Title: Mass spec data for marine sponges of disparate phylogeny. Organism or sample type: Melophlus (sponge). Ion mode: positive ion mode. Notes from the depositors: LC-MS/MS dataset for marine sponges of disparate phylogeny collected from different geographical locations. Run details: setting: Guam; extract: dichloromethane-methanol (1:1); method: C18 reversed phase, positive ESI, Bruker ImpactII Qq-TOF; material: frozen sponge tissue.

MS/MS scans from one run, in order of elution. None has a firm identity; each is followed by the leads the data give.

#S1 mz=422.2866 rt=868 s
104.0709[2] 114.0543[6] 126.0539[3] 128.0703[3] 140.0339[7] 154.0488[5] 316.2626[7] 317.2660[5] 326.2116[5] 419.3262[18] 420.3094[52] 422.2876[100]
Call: Fragments with one fitting formula: 140.0339 C6H6NO3+, 114.0543 C5H8NO2+. Formula: undetermined. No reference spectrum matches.

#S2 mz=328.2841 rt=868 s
104.0701[5][C4H10NO2+] 118.0861[100][C5H12NO2+] 119.0894[6] 128.0704[7][C6H10NO2+] 154.0494[19] 172.0598[10] 296.2610[4] 298.3103[16] 308.2217[12] 326.2334[22] 328.2832[8][precursor]
Call: Tentatively Val-C14:0, CCCCCCCCCCCCCC(=O)NC(C(=O)O)C(C)C or a related isomer (C19H37NO3, [M+H]+). (p = 0.63).
Possible structures for C19H37NO3 [M+H]+ (probability): Val-C14:0, CCCCCCCCCCCCCC(=O)NC(C(=O)O)C(C)C, p=0.49; other, p=0.51

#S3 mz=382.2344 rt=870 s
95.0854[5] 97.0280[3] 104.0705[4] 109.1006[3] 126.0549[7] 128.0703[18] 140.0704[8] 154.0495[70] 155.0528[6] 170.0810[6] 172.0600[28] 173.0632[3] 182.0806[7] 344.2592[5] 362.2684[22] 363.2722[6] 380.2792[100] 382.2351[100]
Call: The ion is C22H33NNaO3+. This ion alone may not settle the call.

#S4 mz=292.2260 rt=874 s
110.0595[9][C6H8NO+] 126.0558[5][C6H8NO2+] 128.0707[5][C6H10NO2+] 140.0702[45][C7H10NO2+] 166.0865[7][C9H12NO2+] 292.2271[100][precursor]
Call: C18H30NO2+; most likely C18H29NO2 as [M+H]+. No structure assigned. (p = 0.74)

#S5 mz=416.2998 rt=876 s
95.0854[3] 104.0704[100][C4H10NO2+] 105.0738[4] 118.0858[2] 328.2849[6][C19H38NO3+ (C3H4O3 lost)] 356.2798[14][C20H38NO4+ (C2H4O2 lost)] 357.2832[3] 384.2746[17][C21H38NO5+ (CH4O lost)] 385.2782[4] 416.3010[38][precursor]
Call: Ion formula probably C22H42NO6+. (p = 0.69)

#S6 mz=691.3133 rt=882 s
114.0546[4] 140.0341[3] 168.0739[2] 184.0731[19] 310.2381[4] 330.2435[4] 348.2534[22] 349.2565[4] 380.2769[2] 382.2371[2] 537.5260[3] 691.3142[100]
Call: Fragments with one fitting formula: 140.0341 C6H6NO3+, 114.0546 C5H8NO2+. Formula: undetermined. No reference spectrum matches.

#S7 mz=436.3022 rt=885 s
79.0542[11][C6H7+] 91.0543[12][C7H7+] 93.0699[17][C7H9+] 107.0854[12][C8H11+] 126.0544[13][C6H8NO2+] 128.0702[80][C6H10NO2+] 140.0704[16][C7H10NO2+] 154.0494[100][C7H8NO3+] 170.0808[11][C8H12NO3+] 172.0600[37][C7H10NO4+] 182.0809[21][C9H12NO3+] 189.1634[19][C14H21+] 192.1016[13][C11H14NO2+] 194.1171[16][C11H16NO2+] 213.1635[14][C16H21+] 340.2273[45] 358.2378[22] 436.3038[19][precursor]
Call: C23H43NNaO5+; most likely C23H43NO5 as [M+Na]+. No structure assigned. This ion alone may not settle the call. (p = 0.84)

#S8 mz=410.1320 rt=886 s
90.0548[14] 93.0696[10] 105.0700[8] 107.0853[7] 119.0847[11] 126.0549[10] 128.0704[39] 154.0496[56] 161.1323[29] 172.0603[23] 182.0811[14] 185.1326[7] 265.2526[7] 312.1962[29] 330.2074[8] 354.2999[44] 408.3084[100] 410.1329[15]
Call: Fragments with one fitting formula: 161.1323 C12H17+, 119.0847 C9H11+, 107.0853 C8H11+, 105.0700 C8H9+, 93.0696 C7H9+, 90.0548 C3H8NO2+. Formula: undetermined. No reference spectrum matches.

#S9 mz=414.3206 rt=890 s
88.0758[5][C4H10NO+] 90.0551[11][C3H8NO2+] 95.0853[4][C7H11+] 98.0601[12][C5H8NO+] 104.0704[99][C4H10NO2+] 105.0731[4] 116.0702[51][C5H10NO2+] 118.0858[3] 126.0545[34][C6H8NO2+] 127.0576[3] 128.0701[3] 154.0498[3] 158.0809[5][C7H12NO3+] 265.2527[4] 354.3003[27][C21H40NO3+ (C2H4O2 lost)] 355.3040[5] 382.2951[13][C22H40NO4+ (CH4O lost)] 414.3211[100][precursor]
Call: C23H44NO5+; most likely C23H43NO5 as [M+H]+. No structure assigned. (p = 0.78)

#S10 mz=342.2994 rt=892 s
95.0853[2] 104.0703[3] 118.0859[100][C5H12NO2+] 119.0894[5] 128.0704[4][C6H10NO2+] 154.0493[15] 172.0603[7] 310.2736[5][C19H36NO2+ (CH4O lost)] 322.2376[8] 323.2406[2] 340.2481[21] 342.2996[7][precursor]
Call: C20H40NO3+; most likely C20H39NO3 as [M+H]+. No structure assigned. Class: Carboxylic acids and derivatives. (p = 0.82)

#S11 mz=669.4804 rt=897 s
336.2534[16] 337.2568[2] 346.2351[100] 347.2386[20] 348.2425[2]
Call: Candidate ion formulas, none certain: C33H70N2O9P+ (100% of fragment height). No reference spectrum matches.

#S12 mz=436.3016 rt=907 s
128.0706[10][C6H10NO2+] 154.0488[12][C7H8NO3+] 172.0595[5][C7H10NO4+] 380.3168[6] 436.3038[100][precursor]
Call: Ion formula probably C23H43NNaO5+. This ion alone may not settle the call. (p = 0.84)

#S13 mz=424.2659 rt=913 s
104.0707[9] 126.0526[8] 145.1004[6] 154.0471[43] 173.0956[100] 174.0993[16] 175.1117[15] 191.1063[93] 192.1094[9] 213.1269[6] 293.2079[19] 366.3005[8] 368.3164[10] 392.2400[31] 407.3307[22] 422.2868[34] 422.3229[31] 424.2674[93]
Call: Precursor loses CH4O to 392.2400. Fragments with one fitting formula: 145.1004 C11H13+, 104.0707 C4H10NO2+. Formula: undetermined. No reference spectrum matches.

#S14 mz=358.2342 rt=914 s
90.0550[13][C3H8NO2+] 104.0702[22][C4H10NO2+] 118.0859[40][C5H12NO2+] 154.0497[7][C7H8NO3+] 356.2615[5] 356.3169[10] 358.2353[100][precursor]
Call: C20H33NNaO3+; most likely C20H33NO3 as [M+Na]+. No structure assigned. This ion alone may not settle the call. (p = 0.76)

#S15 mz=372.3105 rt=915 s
88.0756[14][C4H10NO+] 95.0856[18][C7H11+] 102.0546[11][C4H8NO2+] 104.0705[39][C4H10NO2+] 114.0552[40][C5H8NO2+] 116.0706[59][C5H10NO2+] 126.0547[13][C6H8NO2+] 130.0499[16][C5H8NO3+] 140.0339[46] 158.0449[11] 162.0758[46][C6H12NO4+] 168.0655[16] 178.0861[12] 180.1016[11][C10H14NO2+] 243.2103[11][C18H27+] 356.2584[39] 370.2360[12] 372.3109[100][precursor]
Call: Ion formula probably C21H42NO4+. This spectrum alone may not be enough to confirm it. (p = 0.72)

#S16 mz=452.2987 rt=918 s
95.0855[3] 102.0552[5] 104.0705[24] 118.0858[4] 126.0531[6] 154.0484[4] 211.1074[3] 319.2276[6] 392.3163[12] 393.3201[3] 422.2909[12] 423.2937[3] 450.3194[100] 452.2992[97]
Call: Ion formula probably C23H43NNaO6+. This ion alone may not settle the call.

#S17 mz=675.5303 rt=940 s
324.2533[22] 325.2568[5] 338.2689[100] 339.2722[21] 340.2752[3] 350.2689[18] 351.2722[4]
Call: The ion at 338.2689 would be the monomer if this is a proton-bound dimer. Candidate ion formulas, none certain: C37H75N2O6S+ (100% of fragment height). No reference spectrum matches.

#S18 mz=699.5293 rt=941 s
114.0548[10][C5H8NO2+] 140.0339[10][C6H6NO3+] 158.0446[3] 168.0654[3] 332.2585[4][C21H34NO2+] 350.2690[100][C21H36NO3+] 351.2724[23] 352.2762[3]
Call: Ion formula probably C42H71N2O6+. (p = 0.51)

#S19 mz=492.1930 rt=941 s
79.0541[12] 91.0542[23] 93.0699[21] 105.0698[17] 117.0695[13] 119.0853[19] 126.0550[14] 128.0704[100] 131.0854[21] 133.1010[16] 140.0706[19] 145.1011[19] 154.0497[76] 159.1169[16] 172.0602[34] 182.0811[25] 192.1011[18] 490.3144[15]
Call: Fragments with one fitting formula: 159.1169 C12H15+, 145.1011 C11H13+, 133.1010 C10H13+, 131.0854 C10H11+, 119.0853 C9H11+, 117.0695 C9H9+, 105.0698 C8H9+, 93.0699 C7H9+, 91.0542 C7H7+, 79.0541 C6H7+. Formula: undetermined. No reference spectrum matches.

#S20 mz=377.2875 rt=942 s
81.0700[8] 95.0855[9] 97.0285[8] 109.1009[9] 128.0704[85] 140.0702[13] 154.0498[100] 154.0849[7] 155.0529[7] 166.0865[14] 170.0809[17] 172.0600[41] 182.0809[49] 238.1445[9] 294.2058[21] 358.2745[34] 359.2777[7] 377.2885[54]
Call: Ion formula probably C23H38NO3+. What was isolated is the M+1 isotope of that ion. (p = 0.78)

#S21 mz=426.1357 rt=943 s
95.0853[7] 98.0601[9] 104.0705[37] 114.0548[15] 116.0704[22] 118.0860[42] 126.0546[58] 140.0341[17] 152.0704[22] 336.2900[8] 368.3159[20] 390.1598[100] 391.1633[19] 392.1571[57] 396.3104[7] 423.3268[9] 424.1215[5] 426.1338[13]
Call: Precursor loses HCl to 390.1598. Fragments with one fitting formula: 140.0341 C6H6NO3+, 118.0860 C5H12NO2+, 116.0704 C5H10NO2+, 114.0548 C5H8NO2+, 104.0705 C4H10NO2+, 95.0853 C7H11+. Formula: undetermined. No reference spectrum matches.

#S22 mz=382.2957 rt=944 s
95.0857[5][C7H11+] 97.0286[3] 104.0707[25][C4H10NO2+] 113.0229[3] 126.0548[9][C6H8NO2+] 128.0706[17][C6H10NO2+] 140.0705[9][C7H10NO2+] 154.0497[84][C7H8NO3+] 155.0529[7] 170.0809[3] 172.0603[35][C7H10NO4+] 173.0638[3] 182.0810[6][C9H12NO3+] 324.2539[3] 352.2484[3] 364.2852[28][C22H38NO3+ (H2O lost)] 365.2878[7] 382.2959[100][precursor]
Call: Ion formula probably C22H40NO4+. (p = 0.81)

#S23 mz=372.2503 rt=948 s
90.0549[36][C3H8NO2+] 95.0861[2][C7H11+] 104.0705[26][C4H10NO2+] 105.0743[2] 370.3312[15] 372.2508[100][precursor]
Call: Ion formula probably C21H35NNaO3+. This ion alone may not settle the call. (p = 0.90)

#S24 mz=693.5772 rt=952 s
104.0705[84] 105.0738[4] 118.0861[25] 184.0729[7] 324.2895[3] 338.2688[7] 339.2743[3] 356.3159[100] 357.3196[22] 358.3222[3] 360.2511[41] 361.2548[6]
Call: Fragments with one fitting formula: 118.0861 C5H12NO2+, 104.0705 C4H10NO2+. Formula: undetermined. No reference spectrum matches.

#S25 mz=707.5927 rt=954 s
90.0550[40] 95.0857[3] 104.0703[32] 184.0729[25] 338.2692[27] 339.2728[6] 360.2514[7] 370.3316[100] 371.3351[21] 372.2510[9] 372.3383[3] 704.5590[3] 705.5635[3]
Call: Fragments with one fitting formula: 104.0703 C4H10NO2+, 90.0550 C3H8NO2+. Formula: undetermined. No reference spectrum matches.
